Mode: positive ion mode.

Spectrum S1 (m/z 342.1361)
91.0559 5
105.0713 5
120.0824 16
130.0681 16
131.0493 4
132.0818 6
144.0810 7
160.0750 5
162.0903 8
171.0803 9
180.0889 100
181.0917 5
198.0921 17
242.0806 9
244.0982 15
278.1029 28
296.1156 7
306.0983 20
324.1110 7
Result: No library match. No formula scored well. Fragments with one fitting formula: 132.0818 C9H10N+, 120.0824 C8H10N+, 91.0559 C7H7+. RT 0.5 min.

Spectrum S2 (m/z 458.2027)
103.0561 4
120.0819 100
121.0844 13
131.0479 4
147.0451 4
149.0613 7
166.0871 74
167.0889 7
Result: Ion formula probably C21H32NO10+. Confidence 0.87. RT 0.5 min.
Assigned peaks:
103.0561: C8H7+
120.0819: C8H10N+
147.0451: C9H7O2+
149.0613: C9H9O2+
166.0871: C9H12NO2+

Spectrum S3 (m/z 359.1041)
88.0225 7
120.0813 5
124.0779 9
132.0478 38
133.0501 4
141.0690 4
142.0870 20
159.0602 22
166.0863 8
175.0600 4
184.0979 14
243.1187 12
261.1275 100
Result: [M+H]+ of C11H23N2O7PS, probably Phosphopantetheine, CC(C)(COP(=O)(O)O)C(O)C(=O)NCCC(=O)NCCS. Confidence 0.81. RT 0.6 min.
Ranked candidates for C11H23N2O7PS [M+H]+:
81% Phosphopantetheine, CC(C)(COP(=O)(O)O)C(O)C(=O)NCCC(=O)NCCS
19% something else
Assigned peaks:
88.0225: C3H6NS+
120.0813: C8H10N+
132.0478: C5H10NOS+ (piece *CCC(=O)NCCS)
141.0690: C4H14O3P+
142.0870: C7H12NO2+
159.0602: C6H11N2OS+
166.0863: C9H12NO2+
184.0979: C9H14NO3+
261.1275: C11H21N2O3S+ (piece *CC(C)(C)C(O)C(=O)NCCC(=O)NCCS)

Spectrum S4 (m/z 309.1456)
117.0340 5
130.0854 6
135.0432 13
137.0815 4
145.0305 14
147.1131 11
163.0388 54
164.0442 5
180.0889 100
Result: Tentatively Caffeoyl lysine, NC(CCCCNC(=O)C=Cc1ccc(O)c(O)c1)C(=O)O (C15H20N2O5, [M+H]+). Confidence 0.56. RT 0.6 min.
Ranked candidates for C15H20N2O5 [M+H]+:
56% Caffeoyl lysine, NC(CCCCNC(=O)C=Cc1ccc(O)c(O)c1)C(=O)O
8% NCCCCC(NC(=O)C=Cc1ccc(O)c(O)c1)C(=O)O (in silico)
36% something else
Assigned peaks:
117.0340: C8H5O+
137.0815: C5H13O4+
145.0305: C9H5O2+
147.1131: C6H15N2O2+
163.0388: C9H7O3+
180.0889: C6H14NO5+

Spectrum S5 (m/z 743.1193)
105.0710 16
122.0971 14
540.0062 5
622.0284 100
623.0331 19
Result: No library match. No formula scored well. Fragments with one fitting formula: 122.0971 C8H12N+, 105.0710 C8H9+. RT 0.7 min.

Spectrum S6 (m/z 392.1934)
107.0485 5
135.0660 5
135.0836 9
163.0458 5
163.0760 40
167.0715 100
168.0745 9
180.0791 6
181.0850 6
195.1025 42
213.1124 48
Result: Tentatively Dihydrosyringin, COc1cc(CCCO)cc(OC)c1OC1OC(CO)C(O)C(O)C1O or a related isomer (C17H26O9, [M+NH4]+). Class: Organooxygen compounds. Confidence 0.59. RT 3.2 min.
Ranked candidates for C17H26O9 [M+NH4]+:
59% Dihydrosyringin, COc1cc(CCCO)cc(OC)c1OC1OC(CO)C(O)C(O)C1O
41% something else
Assigned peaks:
107.0485: C7H7O+
135.0660: C5H11O4+
163.0760: C10H11O2+
167.0715: C9H11O3+
195.1025: C11H15O3+
213.1124: C11H17O4+

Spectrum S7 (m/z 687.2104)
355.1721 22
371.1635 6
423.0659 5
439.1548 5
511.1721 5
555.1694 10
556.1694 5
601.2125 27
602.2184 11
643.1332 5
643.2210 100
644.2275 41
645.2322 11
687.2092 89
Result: Ion formula probably C28H40NaO18+. A better scan would help confirm this. Confidence 0.72. RT 3.5 min.
Assigned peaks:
423.0659: C11H19O17+
511.1721: C20H31O15+
555.1694: C23H32NaO14+
601.2125: C25H38NaO15+ (C3H2O3 lost)
643.2210: C27H40NaO16+ (CO2 lost)
687.2092: precursor

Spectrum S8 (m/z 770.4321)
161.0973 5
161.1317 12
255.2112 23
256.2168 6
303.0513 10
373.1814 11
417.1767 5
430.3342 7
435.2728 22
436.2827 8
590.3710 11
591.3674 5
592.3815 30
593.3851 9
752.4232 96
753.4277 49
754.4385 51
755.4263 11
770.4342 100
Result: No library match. No formula scored well. Neutral losses: H2O to 752.4232, C6H12O6 to 590.3710. RT 3.7 min.

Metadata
Source given for the study: food metagenome
MS platform: maXis
Extract: ethanol
Material: tomato
Method: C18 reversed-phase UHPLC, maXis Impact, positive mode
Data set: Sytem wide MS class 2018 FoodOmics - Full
